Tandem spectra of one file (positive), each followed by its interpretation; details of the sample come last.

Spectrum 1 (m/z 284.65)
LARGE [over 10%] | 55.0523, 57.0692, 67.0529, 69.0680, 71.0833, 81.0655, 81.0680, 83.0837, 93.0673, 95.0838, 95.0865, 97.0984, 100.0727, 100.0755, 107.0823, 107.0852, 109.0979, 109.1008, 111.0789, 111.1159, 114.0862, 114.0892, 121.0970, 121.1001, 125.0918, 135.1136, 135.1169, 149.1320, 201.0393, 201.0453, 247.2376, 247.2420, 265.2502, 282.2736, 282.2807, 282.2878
No annotation. Elutes at 1382 s.

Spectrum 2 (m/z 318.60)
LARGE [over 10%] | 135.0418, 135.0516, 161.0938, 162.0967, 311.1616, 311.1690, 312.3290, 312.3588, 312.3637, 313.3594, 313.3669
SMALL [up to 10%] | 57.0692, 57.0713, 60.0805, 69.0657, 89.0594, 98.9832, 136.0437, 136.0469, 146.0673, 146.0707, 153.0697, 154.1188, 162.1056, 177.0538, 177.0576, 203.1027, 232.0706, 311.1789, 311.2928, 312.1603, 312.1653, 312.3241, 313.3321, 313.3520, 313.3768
Low-mass fragments fit 89.0594 C4H9O2+, 60.0805 C3H10N+. Elutes at 1382 s.

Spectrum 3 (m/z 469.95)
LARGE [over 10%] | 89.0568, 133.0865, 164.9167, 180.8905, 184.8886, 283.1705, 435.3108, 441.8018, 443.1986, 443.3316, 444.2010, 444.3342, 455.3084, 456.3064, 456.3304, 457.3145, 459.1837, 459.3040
Low-mass fragments fit 133.0865 C6H13O3+. Elutes at 1383 s.

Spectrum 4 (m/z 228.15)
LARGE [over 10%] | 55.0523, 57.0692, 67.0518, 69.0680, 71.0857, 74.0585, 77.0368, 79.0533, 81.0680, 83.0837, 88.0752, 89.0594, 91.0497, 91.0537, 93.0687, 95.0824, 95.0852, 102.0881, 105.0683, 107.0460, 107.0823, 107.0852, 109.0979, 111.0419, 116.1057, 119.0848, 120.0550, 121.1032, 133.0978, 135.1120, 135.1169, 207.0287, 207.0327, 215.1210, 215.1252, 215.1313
Low-mass fragments fit 135.1169 C10H15+, 107.0852 C8H11+, 95.0852 C7H11+, 71.0857 C5H11+. Elutes at 1382 s.

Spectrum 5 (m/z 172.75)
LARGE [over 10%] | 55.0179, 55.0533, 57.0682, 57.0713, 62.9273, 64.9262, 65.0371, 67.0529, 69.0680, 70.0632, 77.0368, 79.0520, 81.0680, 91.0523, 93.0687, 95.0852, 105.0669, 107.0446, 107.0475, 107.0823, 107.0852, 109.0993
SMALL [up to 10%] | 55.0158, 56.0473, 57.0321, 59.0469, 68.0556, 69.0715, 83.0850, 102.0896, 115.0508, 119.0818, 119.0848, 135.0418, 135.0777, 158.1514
No confident match or formula. Elutes at 1382 s.

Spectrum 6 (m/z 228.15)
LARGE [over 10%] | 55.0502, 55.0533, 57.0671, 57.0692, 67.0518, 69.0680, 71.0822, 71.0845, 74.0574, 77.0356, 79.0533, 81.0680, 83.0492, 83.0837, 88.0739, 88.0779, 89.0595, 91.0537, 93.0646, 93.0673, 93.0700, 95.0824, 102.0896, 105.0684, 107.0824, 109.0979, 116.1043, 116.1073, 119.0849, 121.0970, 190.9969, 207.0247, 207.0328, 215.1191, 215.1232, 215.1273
Low-mass fragments fit 121.0970 C4H13N2O2+, 93.0700 C7H9+. Elutes at 1383 s.

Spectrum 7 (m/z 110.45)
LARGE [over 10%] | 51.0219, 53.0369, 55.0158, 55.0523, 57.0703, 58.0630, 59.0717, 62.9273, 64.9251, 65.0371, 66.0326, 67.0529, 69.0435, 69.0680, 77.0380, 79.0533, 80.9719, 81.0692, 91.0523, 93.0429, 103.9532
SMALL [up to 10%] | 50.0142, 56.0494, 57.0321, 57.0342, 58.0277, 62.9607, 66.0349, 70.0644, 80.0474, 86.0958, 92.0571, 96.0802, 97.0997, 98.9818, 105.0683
Unassigned. Elutes at 1381 s.

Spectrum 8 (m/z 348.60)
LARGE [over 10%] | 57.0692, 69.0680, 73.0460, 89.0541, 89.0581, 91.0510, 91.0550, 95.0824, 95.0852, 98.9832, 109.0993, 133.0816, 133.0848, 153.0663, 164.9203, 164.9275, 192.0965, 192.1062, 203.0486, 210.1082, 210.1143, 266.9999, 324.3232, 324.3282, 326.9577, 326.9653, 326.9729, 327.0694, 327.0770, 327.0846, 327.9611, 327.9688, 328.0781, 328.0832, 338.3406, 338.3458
Low-mass fragments fit 95.0852 C7H11+. Elutes at 1382 s.

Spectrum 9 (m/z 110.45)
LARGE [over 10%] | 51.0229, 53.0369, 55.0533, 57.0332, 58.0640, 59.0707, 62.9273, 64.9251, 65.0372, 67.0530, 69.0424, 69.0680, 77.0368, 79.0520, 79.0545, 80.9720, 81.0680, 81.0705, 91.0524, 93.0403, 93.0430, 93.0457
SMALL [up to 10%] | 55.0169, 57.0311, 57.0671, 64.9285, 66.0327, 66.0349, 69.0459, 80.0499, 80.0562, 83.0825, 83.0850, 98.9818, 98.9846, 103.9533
No annotation. Elutes at 1383 s.

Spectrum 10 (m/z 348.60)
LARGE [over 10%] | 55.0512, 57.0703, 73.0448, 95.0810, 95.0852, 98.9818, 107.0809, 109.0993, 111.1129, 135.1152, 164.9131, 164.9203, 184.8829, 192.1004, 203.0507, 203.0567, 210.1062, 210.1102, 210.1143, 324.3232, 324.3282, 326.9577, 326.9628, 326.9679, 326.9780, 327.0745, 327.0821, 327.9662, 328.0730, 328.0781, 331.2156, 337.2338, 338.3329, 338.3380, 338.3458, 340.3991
Low-mass fragments fit 95.0852 C7H11+, 57.0703 C4H9+. Elutes at 1382 s.

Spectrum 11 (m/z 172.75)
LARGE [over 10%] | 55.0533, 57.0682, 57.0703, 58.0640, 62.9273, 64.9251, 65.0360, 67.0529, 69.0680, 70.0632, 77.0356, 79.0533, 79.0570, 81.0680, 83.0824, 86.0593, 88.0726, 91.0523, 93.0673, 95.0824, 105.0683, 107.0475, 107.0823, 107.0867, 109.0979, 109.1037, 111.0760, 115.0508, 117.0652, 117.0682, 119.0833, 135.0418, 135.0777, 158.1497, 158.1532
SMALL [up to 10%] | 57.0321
Unknown. Elutes at 1381 s.

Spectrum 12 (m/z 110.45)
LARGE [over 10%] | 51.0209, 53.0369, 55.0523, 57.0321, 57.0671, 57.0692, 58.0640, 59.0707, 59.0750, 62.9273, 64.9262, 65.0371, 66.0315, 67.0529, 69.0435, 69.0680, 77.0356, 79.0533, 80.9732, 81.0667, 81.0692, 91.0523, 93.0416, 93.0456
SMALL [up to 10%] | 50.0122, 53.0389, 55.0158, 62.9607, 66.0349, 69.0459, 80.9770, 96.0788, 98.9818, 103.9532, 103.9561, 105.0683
Unassigned. Elutes at 1382 s.

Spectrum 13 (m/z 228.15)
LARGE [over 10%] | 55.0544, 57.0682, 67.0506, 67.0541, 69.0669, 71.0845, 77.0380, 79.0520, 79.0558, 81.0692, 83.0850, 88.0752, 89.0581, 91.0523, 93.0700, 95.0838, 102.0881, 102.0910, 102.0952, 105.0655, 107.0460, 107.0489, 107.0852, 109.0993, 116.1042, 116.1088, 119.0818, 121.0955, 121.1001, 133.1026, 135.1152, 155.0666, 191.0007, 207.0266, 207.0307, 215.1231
Low-mass fragments fit 107.0852 C8H11+, 93.0700 C7H9+, 67.0541 C5H7+, 55.0544 C4H7+. Elutes at 1382 s.

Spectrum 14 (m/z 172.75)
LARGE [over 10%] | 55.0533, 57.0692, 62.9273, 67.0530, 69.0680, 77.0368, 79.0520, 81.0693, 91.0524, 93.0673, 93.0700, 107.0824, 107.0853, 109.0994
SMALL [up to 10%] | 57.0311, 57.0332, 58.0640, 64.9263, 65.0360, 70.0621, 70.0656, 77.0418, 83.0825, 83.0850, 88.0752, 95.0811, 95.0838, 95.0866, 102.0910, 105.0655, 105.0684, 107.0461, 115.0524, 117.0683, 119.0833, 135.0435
No annotation. Elutes at 1383 s.

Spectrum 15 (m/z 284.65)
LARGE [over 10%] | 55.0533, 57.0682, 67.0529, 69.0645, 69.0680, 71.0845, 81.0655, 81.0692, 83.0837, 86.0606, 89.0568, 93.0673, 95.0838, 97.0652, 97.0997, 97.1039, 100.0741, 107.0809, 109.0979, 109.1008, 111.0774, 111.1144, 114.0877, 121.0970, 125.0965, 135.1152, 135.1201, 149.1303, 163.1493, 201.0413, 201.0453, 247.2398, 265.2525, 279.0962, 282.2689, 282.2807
No annotation. Elutes at 1382 s.

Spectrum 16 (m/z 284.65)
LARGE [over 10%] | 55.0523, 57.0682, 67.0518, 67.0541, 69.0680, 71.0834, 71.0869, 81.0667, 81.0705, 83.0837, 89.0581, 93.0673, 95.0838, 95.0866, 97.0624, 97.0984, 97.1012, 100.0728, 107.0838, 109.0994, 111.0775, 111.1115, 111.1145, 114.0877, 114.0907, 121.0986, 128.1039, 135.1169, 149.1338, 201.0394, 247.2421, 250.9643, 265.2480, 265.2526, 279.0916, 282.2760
Low-mass fragments fit 67.0541 C5H7+. Elutes at 1383 s.

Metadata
Species named by the depositors: Water
Study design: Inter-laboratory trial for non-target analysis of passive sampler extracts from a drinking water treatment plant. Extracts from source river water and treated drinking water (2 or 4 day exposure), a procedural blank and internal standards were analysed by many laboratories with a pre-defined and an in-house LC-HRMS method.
Sample metadata: method: pre-defined method, reversed-phase LC-HRMS; material: drinking water passive sampler extract
